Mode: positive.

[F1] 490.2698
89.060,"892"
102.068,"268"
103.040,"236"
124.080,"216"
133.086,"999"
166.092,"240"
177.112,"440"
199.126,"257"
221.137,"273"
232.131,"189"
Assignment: Small ions: 103.040 C4H7O3+, 89.060 C4H9O2+. Possible markers: 89.060 (polyethylene glycol unit). Retention 3.4 min.

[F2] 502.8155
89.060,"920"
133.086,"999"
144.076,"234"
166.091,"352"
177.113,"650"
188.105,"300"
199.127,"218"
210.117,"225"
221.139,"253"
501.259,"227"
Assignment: Small ions: 144.076 C5H10N3O2+, 89.060 C4H9O2+. Possible markers: 89.060 (polyethylene glycol unit). Retention 3.4 min.

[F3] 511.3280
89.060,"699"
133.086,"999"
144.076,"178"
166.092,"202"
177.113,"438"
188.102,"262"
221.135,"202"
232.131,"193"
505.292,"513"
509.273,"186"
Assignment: Tentative composition C28H47O8+. This scan alone may not settle the call. Retention 3.5 min.

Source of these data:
Organism: Homo sapiens
Acquired on: maXis
Preparation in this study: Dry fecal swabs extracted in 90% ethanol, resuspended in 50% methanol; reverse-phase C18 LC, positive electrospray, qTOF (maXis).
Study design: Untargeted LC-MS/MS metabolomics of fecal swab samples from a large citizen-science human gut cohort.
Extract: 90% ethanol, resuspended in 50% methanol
Clinical group: healthy
Material: feces
Dataset: AmericanGut3K dataset
Accession: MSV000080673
